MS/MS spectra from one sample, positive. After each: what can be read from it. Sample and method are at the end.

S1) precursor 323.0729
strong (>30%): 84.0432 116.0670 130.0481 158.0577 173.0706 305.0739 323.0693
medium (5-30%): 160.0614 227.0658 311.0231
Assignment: Small ions: 130.0481 C5H8NO3+, 84.0432 C4H6NO+. Often a marker: 84.0432 (glutamate or glutamine fragment); isomers are possible. It comes off at 50 s.

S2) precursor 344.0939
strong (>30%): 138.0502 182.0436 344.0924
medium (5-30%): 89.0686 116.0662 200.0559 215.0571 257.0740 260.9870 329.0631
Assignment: No annotation. It comes off at 51 s.

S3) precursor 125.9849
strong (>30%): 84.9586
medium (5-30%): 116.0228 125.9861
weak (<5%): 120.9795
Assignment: Reads as calcium adduct ion (CaC3H4NO2+). This scan alone may not settle the call. It comes off at 52 s.

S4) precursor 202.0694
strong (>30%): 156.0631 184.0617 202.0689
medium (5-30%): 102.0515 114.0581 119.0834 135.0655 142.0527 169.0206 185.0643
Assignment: The ion is C8H12NO5+. This scan alone may not settle the call. It comes off at 44 s.

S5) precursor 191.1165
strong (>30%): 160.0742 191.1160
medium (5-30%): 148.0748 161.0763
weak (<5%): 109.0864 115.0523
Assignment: [M+H]+ of C11H14N2O, probably N-Methylserotonin, CNCCc1c[nH]c2ccc(O)cc12. It comes off at 49 s.
Possible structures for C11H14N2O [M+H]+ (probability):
  0.76 N-Methylserotonin, CNCCc1c[nH]c2ccc(O)cc12
  0.24 something else
Assigned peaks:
  115.0523 = C9H7+ loss of C2H8N2O
  148.0748 = C9H10NO+ loss of C2H5N
  160.0742 = C10H10NO+ loss of CH5N
  191.1160 = C11H15N2O+ precursor

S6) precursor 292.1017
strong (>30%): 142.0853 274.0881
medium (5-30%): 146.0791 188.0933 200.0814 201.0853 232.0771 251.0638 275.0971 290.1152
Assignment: Ion formula probably C11H18NO8+. It comes off at 41 s.
Possible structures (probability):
  0.29 5-N-Acetyl-2-deoxy-2,3-didehydro-neuraminic acid, CC(=O)NC1C(O)C=C(C(=O)O)OC1C(O)C(O)CO as [M+H]+
  0.04 N-acetylneuraminate, CC(=O)NC1C(O)CC(O)(C(=O)O)OC1C(O)C(O)CO as [M+H-H2O]+
  0.67 something else
Assigned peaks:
  142.0853 = C7H12NO2+
  146.0791 = C6H12NO3+
  274.0881 = C11H16NO7+ loss of H2O

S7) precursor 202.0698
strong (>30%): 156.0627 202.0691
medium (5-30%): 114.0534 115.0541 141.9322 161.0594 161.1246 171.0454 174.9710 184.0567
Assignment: The ion is C8H12NO5+. This scan alone may not settle the call. It comes off at 42 s.

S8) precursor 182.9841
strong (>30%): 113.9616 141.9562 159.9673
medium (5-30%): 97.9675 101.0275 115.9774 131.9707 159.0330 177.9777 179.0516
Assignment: Reads as inorganic or metal-containing ion. It comes off at 56 s.

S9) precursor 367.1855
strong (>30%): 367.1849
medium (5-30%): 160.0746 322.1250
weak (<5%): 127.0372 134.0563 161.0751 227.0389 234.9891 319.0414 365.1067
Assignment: C18H27N2O6+; most likely C18H26N2O6 as [M+H]+. No structure assigned. This scan alone may not settle the call. It comes off at 39 s.
Possible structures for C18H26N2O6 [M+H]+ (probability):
  0.48 CN(C)CCc1c[nH]c2ccc(OC3OC(CO)C(O)C(O)C3O)cc12
  0.17 CN(C)CCc1c[nH]c2cc(OC3OC(CO)C(O)C(O)C3O)ccc12
  0.35 something else
Assigned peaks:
  127.0372 = C6H7O3+
  160.0746 = C10H10NO+
  322.1250 = C16H20NO6+ loss of C2H7N
  367.1849 = C18H27N2O6+ precursor

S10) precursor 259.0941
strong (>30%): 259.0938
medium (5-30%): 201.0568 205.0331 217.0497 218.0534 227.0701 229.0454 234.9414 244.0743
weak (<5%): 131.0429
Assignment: Unknown. It comes off at 41 s.

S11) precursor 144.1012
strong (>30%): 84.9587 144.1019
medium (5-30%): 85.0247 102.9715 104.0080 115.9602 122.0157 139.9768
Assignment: Ion formula probably C7H14NO2+. It comes off at 52 s.

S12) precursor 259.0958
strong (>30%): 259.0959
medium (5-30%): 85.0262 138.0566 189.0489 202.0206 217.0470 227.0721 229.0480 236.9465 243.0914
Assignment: Unknown. It comes off at 39 s.

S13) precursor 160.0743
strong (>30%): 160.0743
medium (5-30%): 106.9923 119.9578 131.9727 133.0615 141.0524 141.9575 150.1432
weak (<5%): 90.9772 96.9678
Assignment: The ion is C10H10NO+. This scan alone may not settle the call. It comes off at 40 s.

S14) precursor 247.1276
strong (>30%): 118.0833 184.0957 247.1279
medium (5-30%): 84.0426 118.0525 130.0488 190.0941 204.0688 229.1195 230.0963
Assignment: C10H19N2O5+; most likely C10H18N2O5 as [M+H]+. No structure assigned. It comes off at 45 s.

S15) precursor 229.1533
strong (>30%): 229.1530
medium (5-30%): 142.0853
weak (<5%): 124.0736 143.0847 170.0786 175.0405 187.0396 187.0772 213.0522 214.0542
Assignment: Ion formula probably C11H21N2O3+. It comes off at 35 s.
Assigned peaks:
  124.0736 = C7H10NO+
  142.0853 = C7H12NO2+ loss of C4H9NO
  170.0786 = C8H12NO3+ loss of C3H9N
  229.1530 = C11H21N2O3+ precursor

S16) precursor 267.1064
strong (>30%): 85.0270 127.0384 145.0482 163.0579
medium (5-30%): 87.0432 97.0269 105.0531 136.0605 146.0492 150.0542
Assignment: Ion formula probably C10H19O8+. It comes off at 34 s.
Assigned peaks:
  85.0270 = C4H5O2+
  87.0432 = C4H7O2+
  97.0269 = C5H5O2+
  105.0531 = C4H9O3+
  127.0384 = C6H7O3+
  145.0482 = C6H9O4+
  163.0579 = C6H11O5+

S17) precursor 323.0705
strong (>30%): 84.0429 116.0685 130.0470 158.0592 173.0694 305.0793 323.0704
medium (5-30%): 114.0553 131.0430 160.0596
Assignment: Small ions: 116.0685 C5H10NO2+, 84.0429 C4H6NO+. Often a marker: 84.0429 (glutamate or glutamine fragment); isomers are possible. It comes off at 49 s.

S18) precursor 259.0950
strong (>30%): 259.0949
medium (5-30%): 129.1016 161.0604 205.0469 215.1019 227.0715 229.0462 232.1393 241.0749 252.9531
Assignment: Small ions: 129.1016 C6H13N2O+. It comes off at 42 s.

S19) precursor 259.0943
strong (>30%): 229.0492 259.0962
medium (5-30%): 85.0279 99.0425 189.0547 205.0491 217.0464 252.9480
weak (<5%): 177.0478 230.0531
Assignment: Mass differences fit C3H6 to 217.0464. Small ions: 85.0279 C4H5O2+. It comes off at 40 s.

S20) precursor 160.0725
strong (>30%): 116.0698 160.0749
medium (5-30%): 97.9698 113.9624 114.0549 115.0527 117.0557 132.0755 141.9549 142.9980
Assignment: Small ions: 116.0698 C5H10NO2+, 115.0527 C9H7+, 114.0549 C5H8NO2+. It comes off at 49 s.

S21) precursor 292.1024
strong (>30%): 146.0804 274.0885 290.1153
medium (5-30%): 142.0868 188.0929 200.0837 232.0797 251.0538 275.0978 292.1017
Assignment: Ion formula probably C11H18NO8+. This scan alone may not settle the call. It comes off at 40 s.
Possible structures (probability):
  0.23 5-N-Acetyl-2-deoxy-2,3-didehydro-neuraminic acid, CC(=O)NC1C(O)C=C(C(=O)O)OC1C(O)C(O)CO as [M+H]+
  0.12 N-acetylneuraminate, CC(=O)NC1C(O)CC(O)(C(=O)O)OC1C(O)C(O)CO as [M+H-H2O]+
  0.04 N-acetyl-2,7-anhydro-alpha-neuraminic acid, CC(=O)NC1C(O)CC2(C(=O)O)OC(C(O)CO)C1O2 as [M+H]+
  0.61 something else
Assigned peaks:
  146.0804 = C6H12NO3+
  232.0797 = C9H14NO6+ loss of C2H4O2
  274.0885 = C11H16NO7+ loss of H2O
  275.0978 = C11H17NO7+•
  292.1017 = C11H18NO8+ precursor

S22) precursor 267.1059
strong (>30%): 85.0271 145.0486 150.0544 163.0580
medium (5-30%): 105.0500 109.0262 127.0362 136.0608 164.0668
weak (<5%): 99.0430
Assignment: The ion is C10H19O8+. This scan alone may not settle the call. It comes off at 36 s.
Assigned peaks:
  85.0271 = C4H5O2+
  99.0430 = C5H7O2+
  145.0486 = C6H9O4+
  163.0580 = C6H11O5+

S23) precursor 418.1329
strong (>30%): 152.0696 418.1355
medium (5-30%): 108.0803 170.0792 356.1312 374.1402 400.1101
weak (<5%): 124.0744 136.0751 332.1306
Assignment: Mass differences fit C3H2O3 to 332.1306. Small ions: 152.0696 C8H10NO2+, 136.0751 C8H10NO+, 108.0803 C7H10N+. It comes off at 56 s.

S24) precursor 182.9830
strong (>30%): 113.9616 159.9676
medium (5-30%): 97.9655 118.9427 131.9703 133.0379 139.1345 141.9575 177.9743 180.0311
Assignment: Reads as inorganic or metal-containing ion. It comes off at 53 s.

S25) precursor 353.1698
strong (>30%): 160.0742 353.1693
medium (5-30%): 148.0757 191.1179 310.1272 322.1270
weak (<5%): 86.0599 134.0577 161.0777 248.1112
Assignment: Tentatively CNCCc1c[nH]c2ccc(OC3OC(CO)C(O)C(O)C3O)cc12 or a related isomer (C17H24N2O6, [M+H]+). Likely class: Organooxygen compounds. It comes off at 38 s.
Possible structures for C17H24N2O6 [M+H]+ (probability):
  0.62 CNCCc1c[nH]c2ccc(OC3OC(CO)C(O)C(O)C3O)cc12
  0.03 CNCCc1c[nH]c2cc(OC3OC(CO)C(O)C(O)C3O)ccc12 (in silico)
  0.35 something else
Assigned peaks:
  86.0599 = C4H8NO+
  160.0742 = C10H10NO+
  248.1112 = C10H18NO6+
  310.1272 = C15H20NO6+ loss of C2H5N
  322.1270 = C16H20NO6+ loss of CH5N
  353.1693 = C17H25N2O6+ precursor

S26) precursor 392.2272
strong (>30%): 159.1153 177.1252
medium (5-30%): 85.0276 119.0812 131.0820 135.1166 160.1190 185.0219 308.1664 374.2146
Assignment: Small ions: 159.1153 C12H15+, 85.0276 C4H5O2+. It comes off at 54 s.

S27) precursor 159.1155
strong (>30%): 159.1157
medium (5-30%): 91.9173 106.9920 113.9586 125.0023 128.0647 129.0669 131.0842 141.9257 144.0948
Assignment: Ion formula probably C12H15+. It comes off at 55 s.

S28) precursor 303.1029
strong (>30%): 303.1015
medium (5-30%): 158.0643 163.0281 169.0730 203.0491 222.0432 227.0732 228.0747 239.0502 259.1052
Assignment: No annotation. It comes off at 51 s.

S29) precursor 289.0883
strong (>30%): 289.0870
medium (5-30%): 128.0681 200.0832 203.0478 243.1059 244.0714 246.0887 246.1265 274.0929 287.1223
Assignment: The ion is C10H18NaO8+. This scan alone may not settle the call. It comes off at 38 s.

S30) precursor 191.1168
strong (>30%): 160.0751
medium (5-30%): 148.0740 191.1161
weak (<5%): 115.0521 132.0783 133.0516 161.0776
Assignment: C11H15N2O+; most likely C11H14N2O as [M+H]+. No structure assigned. Likely class: Indoles and derivatives. This scan alone may not settle the call. It comes off at 48 s.
Possible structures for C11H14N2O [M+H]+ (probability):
  0.22 N-Methylserotonin, CNCCc1c[nH]c2ccc(O)cc12
  0.06 Norpsilocin, CNCCc1c[nH]c2cccc(O)c12
  0.04 alline, CN1CCC2(O)c3ccccc3NC12
  0.68 something else
Assigned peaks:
  148.0740 = C9H10NO+ loss of C2H5N
  160.0751 = C10H10NO+ loss of CH5N
  191.1161 = C11H15N2O+ precursor

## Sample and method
Organism or sample type: Citrus sinensis
Mass spectrometer: maXis 4G
Preparation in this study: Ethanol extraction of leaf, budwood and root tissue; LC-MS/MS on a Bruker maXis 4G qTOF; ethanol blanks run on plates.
Genotype: rootstock Sour Orange
Setting: orchard grove
Material: Leaf
Strain: Parson Brown scion
Extract: ethanol
Health: Sick
Disease rating: 3
Project: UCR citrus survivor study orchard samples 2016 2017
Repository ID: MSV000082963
